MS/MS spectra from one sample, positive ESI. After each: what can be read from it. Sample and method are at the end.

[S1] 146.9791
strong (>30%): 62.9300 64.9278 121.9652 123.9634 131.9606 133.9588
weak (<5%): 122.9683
Reads as inorganic or metal-containing ion. (p = 0.80). It comes off at 533 s.

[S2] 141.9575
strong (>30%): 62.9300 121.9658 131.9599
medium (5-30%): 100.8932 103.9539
Reads as inorganic or metal-containing ion. (p = 0.80). It comes off at 481 s.

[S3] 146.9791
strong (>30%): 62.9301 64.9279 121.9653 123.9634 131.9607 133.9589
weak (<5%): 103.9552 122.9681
Reads as inorganic or metal-containing ion. (p = 0.80). It comes off at 566 s.

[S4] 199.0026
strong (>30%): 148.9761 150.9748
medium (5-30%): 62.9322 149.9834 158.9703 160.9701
Reads as inorganic or metal-containing ion. (p = 0.80). It comes off at 591 s.

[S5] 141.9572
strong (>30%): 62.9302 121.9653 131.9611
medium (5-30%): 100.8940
Reads as inorganic or metal-containing ion. (p = 0.80). It comes off at 511 s.

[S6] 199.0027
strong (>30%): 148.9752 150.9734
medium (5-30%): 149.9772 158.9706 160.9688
Reads as inorganic or metal-containing ion. (p = 0.80). It comes off at 583 s.

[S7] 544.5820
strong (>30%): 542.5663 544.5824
Best ion formula, uncertain: C36H75NNa+. Another ion of the same compound would help confirm this. It comes off at 578 s.

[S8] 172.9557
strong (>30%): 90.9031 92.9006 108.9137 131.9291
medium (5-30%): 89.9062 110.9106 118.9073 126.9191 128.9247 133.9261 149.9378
Reads as inorganic or metal-containing ion. (p = 0.80). It comes off at 503 s.

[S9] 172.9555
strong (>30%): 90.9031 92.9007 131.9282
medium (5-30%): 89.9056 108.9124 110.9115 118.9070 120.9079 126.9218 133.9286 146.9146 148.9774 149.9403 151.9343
Reads as inorganic or metal-containing ion. (p = 0.80). It comes off at 470 s.

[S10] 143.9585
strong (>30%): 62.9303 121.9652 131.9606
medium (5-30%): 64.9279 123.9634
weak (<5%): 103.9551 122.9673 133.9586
Reads as inorganic or metal-containing ion. (p = 0.80). It comes off at 614 s.

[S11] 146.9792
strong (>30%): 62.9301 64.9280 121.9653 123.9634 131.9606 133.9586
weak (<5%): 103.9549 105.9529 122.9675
Reads as inorganic or metal-containing ion. (p = 0.80). It comes off at 597 s.

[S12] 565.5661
strong (>30%): 282.2781 [C18H36NO+] 310.3104 [C20H40NO+]
medium (5-30%): 281.2919 283.2811 299.3031 [C18H39N2O+] 309.3240 [C20H41N2+] 311.3127 327.3349 [C20H43N2O+] 328.3409 565.5674 [C36H73N2O2+ precursor]
weak (<5%): 284.2859 300.3048
[M+H]+ of C36H72N2O2; probably N-[2-(hexadecanoylamino)ethyl]octadecanamide, CCCCCCCCCCCCCCCCCC(=O)NCCNC(=O)CCCCCCCCCCCCCCC or a near isomer. (p = 0.73). It comes off at 565 s.
Chance of each structure for C36H72N2O2 [M+H]+: N-[2-(hexadecanoylamino)ethyl]octadecanamide, CCCCCCCCCCCCCCCCCC(=O)NCCNC(=O)CCCCCCCCCCCCCCC 0.73 | not listed 0.27

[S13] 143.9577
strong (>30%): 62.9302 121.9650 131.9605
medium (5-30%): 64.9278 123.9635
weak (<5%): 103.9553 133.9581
Reads as inorganic or metal-containing ion. (p = 0.80). It comes off at 616 s.

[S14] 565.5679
strong (>30%): 282.2778 [C18H36NO+] 310.3083 [C20H40NO+] 327.3369 [C20H43N2O+]
medium (5-30%): 281.2956 [C18H37N2+] 283.2807 299.3031 [C18H39N2O+] 300.3077 309.3254 [C20H41N2+] 311.3142 563.3738 565.5616 [C36H73N2O2+ precursor]
weak (<5%): 80.9484
[M+H]+ of C36H72N2O2; probably N-[2-(hexadecanoylamino)ethyl]octadecanamide, CCCCCCCCCCCCCCCCCC(=O)NCCNC(=O)CCCCCCCCCCCCCCC or a near isomer. Likely class: Fatty Acyls. (p = 0.73). It comes off at 560 s.
Chance of each structure for C36H72N2O2 [M+H]+: N-[2-(hexadecanoylamino)ethyl]octadecanamide, CCCCCCCCCCCCCCCCCC(=O)NCCNC(=O)CCCCCCCCCCCCCCC 0.73 | not listed 0.27

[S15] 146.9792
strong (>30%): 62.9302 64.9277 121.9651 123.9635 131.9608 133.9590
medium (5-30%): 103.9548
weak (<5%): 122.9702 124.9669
Reads as inorganic or metal-containing ion. (p = 0.80). It comes off at 502 s.

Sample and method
MS platform: impact
Run details: method: C18 RP-UHPLC, Bruker Maxis Impact, positive mode LC-MS/MS; run type: blank
